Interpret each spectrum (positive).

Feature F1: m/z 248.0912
130.0497,100.0 "C5H8NO3+ (loss of C8H6O)"
84.0443,25.8 "C4H6NO+ (loss of C9H8O3)"
102.0548,20.7 "C4H8NO2+ (loss of C9H6O2)"
91.0540,16.3 "C7H7+ (loss of C6H7NO4)"
137.0790,6.7
136.0755,4.5 "C8H10NO+ (loss of C5H4O3)"
ID: Tentatively N-Phenylacetylglutamic acid, O=C(O)CCC(NC(=O)Cc1ccccc1)C(=O)O or a related isomer (C13H15NO5, [M+H-H2O]+). Class: Carboxylic acids and derivatives. Retention 9.2 min.
Candidates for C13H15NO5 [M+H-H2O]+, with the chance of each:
  N-Phenylacetylglutamic acid, O=C(O)CCC(NC(=O)Cc1ccccc1)C(=O)O 0.44
  not listed 0.56

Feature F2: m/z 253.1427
110.0712,100.0
217.1222,69.0 "C14H17O2+ (loss of 2 H2O)"
235.1170,63.8
235.1377,57.1
171.1168,43.2 "C13H15+ (loss of CH6O4)"
81.0698,40.5 "C6H9+ (loss of C8H12O4)"
157.1013,36.7 "C12H13+ (loss of C2H8O4)"
178.0579,35.5
147.1166,34.7 "C11H15+ (loss of C3H6O4)"
121.1011,29.9 "C9H13+ (loss of C5H8O4)"
207.1378,29.0 "C13H19O2+ (loss of CH2O2)"
156.0765,28.5
175.1118,27.7 "C12H15O+ (loss of C2H6O3)"
133.1010,26.8 "C10H13+ (loss of C4H8O4)"
95.0854,26.6 "C7H11+ (loss of C7H10O4)"
143.0854,26.4 "C11H11+ (loss of C3H10O4)"
119.0851,24.9 "C9H11+ (loss of C5H10O4)"
189.1270,23.8 "C13H17O+ (loss of CH2O2 + H2O)"
207.1007,23.6 "C12H15O3+ (loss of C2H6O)"
159.1166,23.1 "C12H15+ (loss of C2H6O4)"
107.0854,22.7 "C8H11+ (loss of C6H10O4)"
235.1694,22.2
145.1013,21.6 "C11H13+ (loss of C3H8O4)"
109.1012,21.2 "C8H13+ (loss of C6H8O4)"
151.0753,21.2 "C9H11O2+ (loss of C5H10O2)"
161.0957,20.4 "C11H13O+ (loss of C3H8O3)"
123.0801,20.0 "C8H11O+ (loss of C6H10O3)"
135.0804,19.9 "C9H11O+ (loss of C5H10O3)"
95.0492,19.7 "C6H7O+ (loss of C8H14O3)"
183.1166,19.5
71.0492,19.4 "C4H7O+ (loss of C10H14O3)"
116.0705,19.4
131.0852,19.0 "C10H11+ (loss of C4H10O4)"
225.1631,18.0
199.1112,17.1 "C14H15O+ (loss of 3 H2O)"
105.0698,16.9 "C8H9+ (loss of C6H12O4)"
ID: The ion is C14H21O4+. Retention 9.4 min.

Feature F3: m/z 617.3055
599.2956,100.0 "C32H43N2O9+ (loss of H2O)"
84.0807,58.8 "C5H10N+"
617.3069,48.9 "C32H45N2O10+ (precursor)"
555.3059,21.2 "C31H43N2O7+ (loss of CH2O3)"
128.0704,19.0 "C6H10NO2+"
553.2897,16.6 "C31H41N2O7+ (loss of CH2O2 + H2O)"
148.0038,15.2
537.2971,14.2 "C31H41N2O6+ (loss of CH4O4)"
82.0651,13.2 "C5H8N+"
519.2574,9.6 "C28H39O9+ (loss of C4H6N2O)"
527.3116,6.9 "C30H43N2O6+ (loss of C2H2O4)"
581.2868,6.4 "C32H41N2O8+ (loss of 2 H2O)"
501.2489,5.9 "C28H37O8+ (loss of C4H8N2O2)"
223.1076,5.0 "C11H15N2O3+"
538.2787,5.0 "C31H40NO7+ (loss of CH5NO3)"
571.3029,4.9 "C31H43N2O8+ (loss of CH2O2)"
178.0860,4.5 "C10H12NO2+"
394.2411,3.4
222.0992,3.3
520.2702,3.3
412.2522,2.6
535.2808,2.5
492.2104,2.2
ID: Ion formula probably C32H45N2O10+. Retention 9.3 min.

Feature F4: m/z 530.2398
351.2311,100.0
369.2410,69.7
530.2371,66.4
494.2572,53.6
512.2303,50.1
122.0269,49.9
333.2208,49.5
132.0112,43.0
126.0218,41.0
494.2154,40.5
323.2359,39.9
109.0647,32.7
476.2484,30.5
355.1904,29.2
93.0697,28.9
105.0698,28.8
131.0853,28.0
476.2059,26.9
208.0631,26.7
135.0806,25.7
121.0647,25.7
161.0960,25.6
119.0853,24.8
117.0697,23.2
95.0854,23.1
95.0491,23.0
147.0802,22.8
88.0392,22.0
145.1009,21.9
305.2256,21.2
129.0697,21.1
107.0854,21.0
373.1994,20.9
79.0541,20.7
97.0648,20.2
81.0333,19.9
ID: Neutral losses: H2O to 512.2303. Fragments with one fitting formula: 145.1009 C11H13+, 135.0806 C9H11O+, 131.0853 C10H11+, 129.0697 C10H9+, 121.0647 C8H9O+, 119.0853 C9H11+, 117.0697 C9H9+, 109.0647 C7H9O+, 107.0854 C8H11+, 105.0698 C8H9+, 97.0648 C6H9O+, 95.0854 C7H11+, 95.0491 C6H7O+, 93.0697 C7H9+, 88.0392 C3H6NO2+, 81.0333 C5H5O+, 79.0541 C6H7+. Retention 9.3 min.

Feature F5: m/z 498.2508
462.2674,100.0
126.0219,53.9 "C2H8NO3S+"
450.2698,52.1
337.2513,46.1 "C24H33O+ (loss of CH7NO6S)"
498.2534,39.2 "C25H40NO7S+ (precursor)"
480.2421,28.1 "C25H38NO6S+ (loss of H2O)"
319.2427,18.9 "C24H31+ (loss of CH9NO7S)"
122.0269,15.6 "C3H8NO2S+"
341.2089,15.3
162.0222,15.1 "C5H8NO3S+"
161.1322,14.6 "C12H17+"
159.1173,14.1 "C12H15+"
208.0634,14.0 "C7H14NO4S+"
151.1121,13.4 "C10H15O+"
119.0850,13.4 "C9H11+"
163.1113,13.3 "C11H15O+"
329.2093,13.0
121.1012,12.7 "C9H13+"
147.1169,12.4 "C11H15+"
125.0961,12.1 "C8H13O+"
107.0855,11.5 "C8H11+"
81.0699,11.4 "C6H9+"
105.0698,11.3 "C8H9+"
135.1166,11.2 "C10H15+"
173.1324,11.0 "C13H17+"
323.1994,10.9 "C22H27O2+ (loss of C3H13NO5S)"
301.2161,10.7 "C20H29O2+ (loss of C5H11NO5S)"
227.1422,10.5 "C16H19O+"
325.2497,10.2
215.1429,10.1 "C15H19O+"
229.1565,9.9
359.2219,9.9 "C22H31O4+ (loss of C3H9NO3S)"
133.1012,9.6 "C10H13+"
283.2048,9.1 "C20H27O+"
130.0498,9.0 "C5H8NO3+"
145.1011,9.0 "C11H13+"
ID: Ion formula probably C25H40NO7S+. Retention 9.4 min.

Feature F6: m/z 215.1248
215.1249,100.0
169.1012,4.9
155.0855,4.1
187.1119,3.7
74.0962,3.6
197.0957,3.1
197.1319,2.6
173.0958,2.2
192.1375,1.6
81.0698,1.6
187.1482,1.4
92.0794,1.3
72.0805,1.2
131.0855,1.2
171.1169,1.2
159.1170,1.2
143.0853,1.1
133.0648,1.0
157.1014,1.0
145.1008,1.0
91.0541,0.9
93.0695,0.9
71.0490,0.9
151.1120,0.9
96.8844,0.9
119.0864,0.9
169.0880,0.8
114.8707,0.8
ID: Fragments with one fitting formula: 74.0962 C4H12N+, 72.0805 C4H10N+. Retention 9.3 min.

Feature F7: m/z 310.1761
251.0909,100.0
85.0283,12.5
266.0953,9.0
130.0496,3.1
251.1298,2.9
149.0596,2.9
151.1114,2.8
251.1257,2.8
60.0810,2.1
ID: Tentative formulas, best first: C13H29NO5P+ (score 0.17, explains 74%). Fragments with one fitting formula: 85.0283 C4H5O2+. Retention 9.2 min.

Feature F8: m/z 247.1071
136.0756,100.0 "C8H10NO+ from *NC(=O)Cc1ccccc1"
84.0443,45.8 "C4H6NO+ (loss of C9H9NO2)"
91.0541,19.0 "C7H7+ benzyl/tropylium"
129.0657,14.8 "C5H9N2O2+ (loss of C8H6O)"
83.0603,8.2 "C4H7N2+ (loss of C9H8O3)"
101.0709,7.0 "C4H9N2O+ (loss of C9H6O2)"
130.0498,5.4 "C5H8NO3+ from *C(CCC(N)=O)C(=O)O"
247.1082,2.1 "C13H15N2O3+ (precursor)"
ID: Likely Phenylacetylglutamine, NC(=O)CCC(NC(=O)Cc1ccccc1)C(=O)O (C13H16N2O4, [M+H-H2O]+). Retention 9.2 min.
Candidates, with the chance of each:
  Phenylacetylglutamine, NC(=O)CCC(NC(=O)Cc1ccccc1)C(=O)O as [M+H-H2O]+ 0.89
  Antineoplaston A10, O=C1CCC(NC(=O)Cc2ccccc2)C(=O)N1 as [M+H]+ 0.07
  not listed 0.04

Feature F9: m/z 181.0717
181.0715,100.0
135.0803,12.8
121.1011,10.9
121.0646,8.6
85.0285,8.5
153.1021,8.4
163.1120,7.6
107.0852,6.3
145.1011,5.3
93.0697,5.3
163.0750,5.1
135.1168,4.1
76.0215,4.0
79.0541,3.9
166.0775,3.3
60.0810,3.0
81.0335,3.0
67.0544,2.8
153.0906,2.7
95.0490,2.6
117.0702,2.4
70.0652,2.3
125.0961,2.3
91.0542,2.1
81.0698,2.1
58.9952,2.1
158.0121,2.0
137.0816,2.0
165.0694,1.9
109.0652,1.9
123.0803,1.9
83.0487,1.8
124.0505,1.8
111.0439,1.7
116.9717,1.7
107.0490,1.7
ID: Ion formula probably C7H9N4O2+. The call may need more than this one scan. Retention 9.3 min.

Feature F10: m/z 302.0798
131.0636,100.0 "C5H11N2S+ (loss of C6H5NO5)"
125.0232,71.1 "C6H5O3+ from *Cc1ccc(C(=O)O)o1"
302.0797,31.8 "C11H16N3O5S+ (precursor)"
100.0993,19.7
185.0264,11.5 "C8H9O3S+ from *CCSCc1ccc(C(=O)O)o1"
285.0773,11.5 "C11H15N3O4S+•"
128.0816,7.9 "C5H10N3O+ (loss of C6H6O4S)"
256.0872,7.1
202.0529,6.5 "C8H12NO3S+ from *NCCSCc1ccc(C(=O)O)o1"
81.0335,4.2 "C5H5O+"
132.0891,4.0
97.0759,3.7
101.0345,2.9
241.0639,2.5
56.0496,2.5
160.0536,2.4
225.0449,2.3
129.0894,2.1
99.0915,2.0
ID: Likely CNC(=C[N+](=O)[O-])NCCSCc1ccc(C(=O)O)o1 (C11H15N3O5S, [M+H]+). Retention 9.2 min.
Candidates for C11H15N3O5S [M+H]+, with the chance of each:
  CNC(=C[N+](=O)[O-])NCCSCc1ccc(C(=O)O)o1 0.75
  not listed 0.25

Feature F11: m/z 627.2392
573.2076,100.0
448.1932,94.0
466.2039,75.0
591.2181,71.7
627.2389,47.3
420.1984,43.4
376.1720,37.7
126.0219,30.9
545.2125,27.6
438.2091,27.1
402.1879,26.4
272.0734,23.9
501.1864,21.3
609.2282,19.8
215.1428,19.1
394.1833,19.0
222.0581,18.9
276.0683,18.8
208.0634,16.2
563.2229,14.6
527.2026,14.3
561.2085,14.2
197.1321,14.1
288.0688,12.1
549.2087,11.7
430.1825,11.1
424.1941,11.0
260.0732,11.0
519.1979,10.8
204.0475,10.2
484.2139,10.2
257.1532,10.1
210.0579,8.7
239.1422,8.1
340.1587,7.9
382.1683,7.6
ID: Neutral losses: H2O to 609.2282, 2 H2O to 591.2181, 3 H2O to 573.2076, CH2O2 + H2O to 563.2229. Retention 9.3 min.

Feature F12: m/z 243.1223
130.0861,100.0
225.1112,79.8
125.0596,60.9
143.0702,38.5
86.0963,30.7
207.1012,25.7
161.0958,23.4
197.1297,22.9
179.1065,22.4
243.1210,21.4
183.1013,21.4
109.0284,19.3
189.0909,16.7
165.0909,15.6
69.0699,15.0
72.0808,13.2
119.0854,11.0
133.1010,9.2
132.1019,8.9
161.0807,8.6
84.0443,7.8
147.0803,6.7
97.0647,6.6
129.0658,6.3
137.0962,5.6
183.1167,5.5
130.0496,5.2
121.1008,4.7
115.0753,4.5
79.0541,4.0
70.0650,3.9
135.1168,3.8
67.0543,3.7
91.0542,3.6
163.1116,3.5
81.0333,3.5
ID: Neutral losses: H2O to 225.1112, 2 H2O to 207.1012, C2H4O2 to 183.1013, CH2O2 + H2O to 179.1065. Fragments with one fitting formula: 161.0807 C7H13O4+, 143.0702 C7H11O3+, 137.0962 C9H13O+, 133.1010 C10H13+, 132.1019 C6H14NO2+, 125.0596 C7H9O2+, 119.0854 C9H11+, 109.0284 C6H5O2+, 97.0647 C6H9O+, 86.0963 C5H12N+, 84.0443 C4H6NO+, 72.0808 C4H10N+, 69.0699 C5H9+. Often a marker: 86.0963 (leucine or isoleucine immonium); isomers are possible. Retention 9.4 min.

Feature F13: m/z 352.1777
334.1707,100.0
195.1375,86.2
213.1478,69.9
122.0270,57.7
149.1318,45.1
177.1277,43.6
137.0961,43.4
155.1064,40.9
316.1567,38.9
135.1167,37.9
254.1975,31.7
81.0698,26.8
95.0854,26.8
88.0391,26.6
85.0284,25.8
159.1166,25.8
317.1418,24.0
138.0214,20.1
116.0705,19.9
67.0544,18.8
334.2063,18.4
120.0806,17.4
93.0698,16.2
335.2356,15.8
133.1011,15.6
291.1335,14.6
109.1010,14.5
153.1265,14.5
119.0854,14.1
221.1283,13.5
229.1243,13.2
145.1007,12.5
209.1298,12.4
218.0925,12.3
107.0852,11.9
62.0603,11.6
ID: Neutral losses: H2O + NH3 to 317.1418, 2 H2O to 316.1567. Fragments with one fitting formula: 159.1166 C12H15+, 155.1064 C9H15O2+, 149.1318 C11H17+, 145.1007 C11H13+, 137.0961 C9H13O+, 135.1167 C10H15+, 133.1011 C10H13+, 120.0806 C8H10N+, 119.0854 C9H11+, 116.0705 C5H10NO2+, 109.1010 C8H13+, 107.0852 C8H11+, 95.0854 C7H11+, 93.0698 C7H9+, 88.0391 C3H6NO2+, 85.0284 C4H5O2+, 81.0698 C6H9+, 67.0544 C5H7+, 62.0603 C2H8NO+. Often a marker: 120.0806 (phenylalanine immonium); isomers are possible. Retention 9.3 min.

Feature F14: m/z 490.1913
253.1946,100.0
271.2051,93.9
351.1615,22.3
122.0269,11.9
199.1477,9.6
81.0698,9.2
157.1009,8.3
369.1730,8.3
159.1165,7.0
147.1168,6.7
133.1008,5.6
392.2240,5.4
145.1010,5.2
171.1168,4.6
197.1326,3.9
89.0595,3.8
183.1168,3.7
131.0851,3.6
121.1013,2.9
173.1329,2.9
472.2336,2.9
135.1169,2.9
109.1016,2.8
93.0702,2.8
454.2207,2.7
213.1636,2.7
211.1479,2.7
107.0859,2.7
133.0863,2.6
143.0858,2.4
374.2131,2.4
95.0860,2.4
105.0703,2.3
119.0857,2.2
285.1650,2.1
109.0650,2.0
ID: Fragments with one fitting formula: 159.1165 C12H15+, 157.1009 C12H13+, 147.1168 C11H15+, 145.1010 C11H13+, 133.1008 C10H13+, 81.0698 C6H9+. Retention 9.2 min.

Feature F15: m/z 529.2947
476.2455,100.0 "C26H38NO5S+ (loss of 2 H2O + NH3)"
333.2204,94.6
458.2349,80.9 "C26H36NO4S+ (loss of H9NO3)"
351.2309,69.5
126.0217,32.0 "C2H8NO3S+"
493.2723,25.0 "C26H41N2O5S+ (loss of 2 H2O)"
315.2102,22.2
350.2479,18.8 "C24H32NO+ (loss of C2H13NO6S)"
494.2558,16.9 "C26H40NO6S+ (loss of H2O + NH3)"
208.0634,16.6 "C7H14NO4S+"
227.1426,15.0 "C16H19O+"
475.2628,14.7 "C26H39N2O4S+ (loss of 3 H2O)"
368.2582,14.3 "C24H34NO2+ (loss of C2H11NO5S)"
209.1322,13.7
137.0960,8.8 "C9H13O+"
529.2975,8.7 "C26H45N2O7S+ (precursor)"
511.2845,7.2 "C26H43N2O6S+ (loss of H2O)"
223.1476,5.1
52.9159,5.1
253.1579,5.1
305.2253,4.9
323.2361,4.8
85.0647,4.4 "C5H9O+"
267.1736,4.2
50.9147,4.1
369.2420,4.1
211.1475,3.6
249.1631,3.5
406.2033,3.3
512.2669,3.2
241.1582,3.0
235.1472,2.9
378.1724,2.9
281.1894,2.8
157.1009,2.6
173.0961,2.6
ID: Ion formula probably C26H45N2O7S+. Class: Steroids and steroid derivatives. Retention 9.5 min.

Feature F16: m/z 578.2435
462.2663,100.0
337.2517,67.2 "C24H33O+"
126.0218,43.6 "C2H8NO3S+"
319.2413,34.6 "C24H31+"
450.2670,15.8 "C25H40NO4S+ (loss of CH4O5S)"
208.0635,13.0 "C7H14NO4S+"
227.1427,11.7 "C16H19O+"
480.2828,10.9
209.1321,9.0 "C16H17+"
161.1322,8.5 "C12H17+"
159.1167,7.7 "C12H15+"
498.2408,7.2
199.1476,6.3 "C15H19+"
213.1633,6.1 "C16H21+"
227.1778,5.1
173.1319,4.5 "C13H17+"
147.1166,3.7
175.1476,3.4
241.1950,3.4
121.1011,3.3
145.1006,3.2
314.1421,3.2
185.1327,3.0
85.0648,2.9
211.1474,2.9
328.1566,2.8
288.1252,2.8
135.1163,2.7
300.1252,2.7
189.1277,2.6
223.1481,2.4
255.1741,2.4
295.2414,2.2
107.0852,2.1
239.1785,2.1
355.2630,2.1
ID: The ion is C26H44NO9S2+. Retention 9.2 min.

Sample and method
Source: Homo sapiens
Preparation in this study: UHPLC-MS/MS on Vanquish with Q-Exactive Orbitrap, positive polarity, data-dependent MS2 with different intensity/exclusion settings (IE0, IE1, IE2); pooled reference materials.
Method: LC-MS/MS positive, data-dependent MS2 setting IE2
Material: meconium
Title: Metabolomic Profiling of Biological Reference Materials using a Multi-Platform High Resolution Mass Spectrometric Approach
Tags: Metabolomics, Biofluid
